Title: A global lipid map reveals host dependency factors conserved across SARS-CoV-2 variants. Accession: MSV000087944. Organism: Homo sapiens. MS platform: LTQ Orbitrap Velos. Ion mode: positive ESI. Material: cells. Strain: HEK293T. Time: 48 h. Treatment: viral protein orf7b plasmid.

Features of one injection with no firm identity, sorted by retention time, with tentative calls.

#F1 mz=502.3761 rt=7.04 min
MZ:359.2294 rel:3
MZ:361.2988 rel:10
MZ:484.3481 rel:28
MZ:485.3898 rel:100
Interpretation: Ion formula C27H52NO7+; adduct and structure open. This scan alone may not settle the call. Some main peaks are unassigned, so the spectrum may be mixed.

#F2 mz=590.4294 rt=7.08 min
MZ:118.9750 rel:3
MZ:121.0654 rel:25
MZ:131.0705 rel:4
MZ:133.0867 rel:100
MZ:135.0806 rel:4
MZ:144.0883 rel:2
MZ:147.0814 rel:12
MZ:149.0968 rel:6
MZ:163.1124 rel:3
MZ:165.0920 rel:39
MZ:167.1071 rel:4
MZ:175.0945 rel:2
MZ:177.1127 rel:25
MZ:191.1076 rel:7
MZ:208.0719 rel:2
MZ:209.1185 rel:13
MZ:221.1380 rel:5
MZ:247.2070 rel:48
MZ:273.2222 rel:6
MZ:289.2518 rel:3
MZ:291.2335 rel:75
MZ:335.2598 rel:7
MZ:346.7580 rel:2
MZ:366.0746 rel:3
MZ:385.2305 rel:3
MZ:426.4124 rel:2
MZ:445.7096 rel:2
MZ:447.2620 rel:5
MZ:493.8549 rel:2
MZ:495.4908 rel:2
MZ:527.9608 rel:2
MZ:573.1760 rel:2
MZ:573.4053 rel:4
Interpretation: [M+NH4]+ of C31H56O9; a weak lead is CCCCCCCCCc1ccc(OCCOCCOCCOCCOCCOCCOCCOCCO)cc1 or something close to it.
Chance of each structure for C31H56O9 [M+NH4]+: CCCCCCCCCc1ccc(OCCOCCOCCOCCOCCOCCOCCOCCO)cc1 (0.32) | CCCCCCC(C)(C)c1ccc(OCCOCCOCCOCCOCCOCCOCCOCCO)cc1 (0.06) | CCC(C)CCC(CC)c1ccc(OCCOCCOCCOCCOCCOCCOCCOCCO)cc1 (0.04) | CCCCC(CCCC)c1ccc(OCCOCCOCCOCCOCCOCCOCCOCCO)cc1 (0.04) | CCCCCC(C)(CC)c1ccc(OCCOCCOCCOCCOCCOCCOCCOCCO)cc1 (0.03) | not listed (0.51)
Fragment ions: 121.0654 C8H9O+ | 135.0806 C9H11O+ | 147.0814 C10H11O+ | 149.0968 C10H13O+ | 165.0920 C10H13O2+ | 167.1071 C10H15O2+ | 191.1076 C12H15O2+ | 209.1185 C12H17O3+ | 247.2070 C17H27O+ | 273.2222 C19H29O+ | 291.2335 C19H31O2+ | 447.2620 C22H39O9+

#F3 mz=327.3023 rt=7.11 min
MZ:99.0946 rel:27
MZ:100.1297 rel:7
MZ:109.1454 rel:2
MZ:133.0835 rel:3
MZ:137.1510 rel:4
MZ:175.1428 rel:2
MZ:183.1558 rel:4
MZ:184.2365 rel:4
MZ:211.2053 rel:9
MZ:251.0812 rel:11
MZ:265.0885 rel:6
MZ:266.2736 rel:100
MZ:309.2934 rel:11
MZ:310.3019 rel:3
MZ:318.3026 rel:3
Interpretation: Best ion formula, uncertain: C19H39N2O2+.

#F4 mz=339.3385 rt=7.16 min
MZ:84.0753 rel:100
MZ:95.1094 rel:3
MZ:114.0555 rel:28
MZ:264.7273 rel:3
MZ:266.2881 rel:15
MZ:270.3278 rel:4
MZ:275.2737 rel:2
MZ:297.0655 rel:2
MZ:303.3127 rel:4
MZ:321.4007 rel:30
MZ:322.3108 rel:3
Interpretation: Best ion formula, uncertain: C21H43N2O+. This scan alone may not settle the call. Some main peaks are unassigned, so the spectrum may be mixed.

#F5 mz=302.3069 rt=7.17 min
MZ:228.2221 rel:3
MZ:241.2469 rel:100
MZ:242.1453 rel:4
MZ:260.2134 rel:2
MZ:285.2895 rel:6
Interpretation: Ion formula C18H40NO2+; adduct and structure open. Some main peaks are unassigned, so the spectrum may be mixed.

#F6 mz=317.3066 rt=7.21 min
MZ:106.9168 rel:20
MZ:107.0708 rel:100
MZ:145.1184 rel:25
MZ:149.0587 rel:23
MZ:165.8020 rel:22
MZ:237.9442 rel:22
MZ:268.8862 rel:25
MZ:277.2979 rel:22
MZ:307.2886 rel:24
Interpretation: Best ion formula, uncertain: C19H41O3+. This scan alone may not settle the call.

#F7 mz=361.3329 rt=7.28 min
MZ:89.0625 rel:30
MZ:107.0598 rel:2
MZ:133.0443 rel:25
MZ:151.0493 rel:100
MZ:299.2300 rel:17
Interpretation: Ion formula C21H45O4+; adduct and structure open. This scan alone may not settle the call. Some main peaks are unassigned, so the spectrum may be mixed.

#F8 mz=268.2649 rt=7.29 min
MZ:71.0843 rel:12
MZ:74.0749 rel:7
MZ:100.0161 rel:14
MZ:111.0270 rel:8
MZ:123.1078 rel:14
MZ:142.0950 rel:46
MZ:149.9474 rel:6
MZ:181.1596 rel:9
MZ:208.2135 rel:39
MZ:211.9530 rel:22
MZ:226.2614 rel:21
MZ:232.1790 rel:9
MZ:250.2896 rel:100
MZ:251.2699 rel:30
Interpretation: Best ion formula, uncertain: C17H34NO+. This scan alone may not settle the call. Some main peaks are unassigned, so the spectrum may be mixed.

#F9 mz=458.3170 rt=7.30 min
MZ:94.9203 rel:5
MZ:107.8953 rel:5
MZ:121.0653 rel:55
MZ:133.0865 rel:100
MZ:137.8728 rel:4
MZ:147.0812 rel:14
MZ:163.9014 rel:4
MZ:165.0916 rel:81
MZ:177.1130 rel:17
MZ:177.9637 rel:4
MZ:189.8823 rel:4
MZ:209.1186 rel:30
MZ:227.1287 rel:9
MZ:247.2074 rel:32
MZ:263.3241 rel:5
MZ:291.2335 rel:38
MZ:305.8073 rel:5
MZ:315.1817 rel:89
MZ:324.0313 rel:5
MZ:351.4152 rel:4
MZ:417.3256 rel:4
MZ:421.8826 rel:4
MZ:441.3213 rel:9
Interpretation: Low-mass fragments fit 133.0865 C6H13O3+, 121.0653 C8H9O+. Possible markers: 133.0865 (polyethylene glycol unit). No confident formula. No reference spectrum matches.

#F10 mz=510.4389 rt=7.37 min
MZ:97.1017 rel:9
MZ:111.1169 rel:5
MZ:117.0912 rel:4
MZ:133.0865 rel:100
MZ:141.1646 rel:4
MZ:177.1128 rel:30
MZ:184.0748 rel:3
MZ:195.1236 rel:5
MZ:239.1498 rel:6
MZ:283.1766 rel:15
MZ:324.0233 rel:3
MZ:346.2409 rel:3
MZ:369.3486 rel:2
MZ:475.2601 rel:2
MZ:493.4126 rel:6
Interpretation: [M+NH4]+ of C27H56O7; a weak lead is CCCCCCCCCCCCCCCOCCOCCOCCOCCOCCOCCO or something close to it. Likely class: Organooxygen compounds.
Chance of each structure for C27H56O7 [M+NH4]+: CCCCCCCCCCCCCCCOCCOCCOCCOCCOCCOCCO (0.27) | not listed (0.73)
Fragment ions: 97.1017 C7H13+ | 111.1169 C8H15+ | 195.1236 C8H19O5+ | 239.1498 C10H23O6+ | 283.1766 C12H27O7+ | 493.4126 C27H57O7+

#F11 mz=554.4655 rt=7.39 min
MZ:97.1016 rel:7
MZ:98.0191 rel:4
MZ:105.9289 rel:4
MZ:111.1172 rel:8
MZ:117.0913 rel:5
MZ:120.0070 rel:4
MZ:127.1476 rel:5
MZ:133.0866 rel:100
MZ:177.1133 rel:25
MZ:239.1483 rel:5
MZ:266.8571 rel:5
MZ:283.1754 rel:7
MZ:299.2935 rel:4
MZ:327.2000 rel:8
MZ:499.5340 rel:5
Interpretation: [M+NH4]+ of C29H60O8; a weak lead is CCCCCCCCCCCCCCCOCCOCCOCCOCCOCCOCCOCCO or something close to it.
Chance of each structure for C29H60O8 [M+NH4]+: CCCCCCCCCCCCCCCOCCOCCOCCOCCOCCOCCOCCO (0.31) | not listed (0.69)
Fragment ions: 97.1016 C7H13+ | 111.1172 C8H15+ | 117.0913 C6H13O2+

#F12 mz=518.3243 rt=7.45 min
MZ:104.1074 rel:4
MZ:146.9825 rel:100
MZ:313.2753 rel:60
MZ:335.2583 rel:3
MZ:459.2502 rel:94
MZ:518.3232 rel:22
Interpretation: A weak lead: LPC 16:0, C24H50NO7P, [M+Na]+.
Fragment ions: 146.9825 C2H5NaO4P+ | 313.2753 C19H37O3+ | 459.2502 C21H41NaO7P+ | 518.3232 C24H50NNaO7P+ precursor

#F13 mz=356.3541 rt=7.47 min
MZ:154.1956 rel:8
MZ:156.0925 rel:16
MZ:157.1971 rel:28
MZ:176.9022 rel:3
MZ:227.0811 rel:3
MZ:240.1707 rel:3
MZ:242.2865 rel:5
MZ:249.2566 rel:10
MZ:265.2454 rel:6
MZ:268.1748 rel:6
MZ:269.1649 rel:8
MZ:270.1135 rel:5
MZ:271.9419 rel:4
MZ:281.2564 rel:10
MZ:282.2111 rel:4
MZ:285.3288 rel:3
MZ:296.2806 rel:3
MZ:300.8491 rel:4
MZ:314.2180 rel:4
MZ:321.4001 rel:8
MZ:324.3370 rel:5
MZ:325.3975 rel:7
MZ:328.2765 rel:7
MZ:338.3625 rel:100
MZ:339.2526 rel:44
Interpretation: Best ion formula, uncertain: C22H46NO2+. Some main peaks are unassigned, so the spectrum may be mixed.

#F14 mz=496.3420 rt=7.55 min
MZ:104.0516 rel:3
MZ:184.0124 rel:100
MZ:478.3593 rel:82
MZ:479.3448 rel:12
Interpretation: Best ion formula, uncertain: C24H51NO7P+. This scan alone may not settle the call.

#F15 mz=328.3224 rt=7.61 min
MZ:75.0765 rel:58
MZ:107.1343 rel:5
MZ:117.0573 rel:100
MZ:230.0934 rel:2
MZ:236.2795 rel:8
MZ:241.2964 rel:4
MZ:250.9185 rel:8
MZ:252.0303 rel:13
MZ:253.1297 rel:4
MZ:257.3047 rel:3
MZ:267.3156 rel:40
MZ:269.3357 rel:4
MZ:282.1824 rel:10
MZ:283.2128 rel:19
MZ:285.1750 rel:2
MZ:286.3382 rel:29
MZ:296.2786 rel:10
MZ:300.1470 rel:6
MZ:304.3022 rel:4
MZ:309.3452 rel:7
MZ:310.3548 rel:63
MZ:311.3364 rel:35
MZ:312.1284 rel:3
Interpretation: Best ion formula, uncertain: C20H42NO2+. Some main peaks are unassigned, so the spectrum may be mixed.

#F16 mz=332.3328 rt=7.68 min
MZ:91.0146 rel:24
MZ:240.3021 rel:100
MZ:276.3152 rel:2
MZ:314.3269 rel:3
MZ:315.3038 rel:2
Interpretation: Best ion formula, uncertain: C23H42N+. Some main peaks are unassigned, so the spectrum may be mixed.
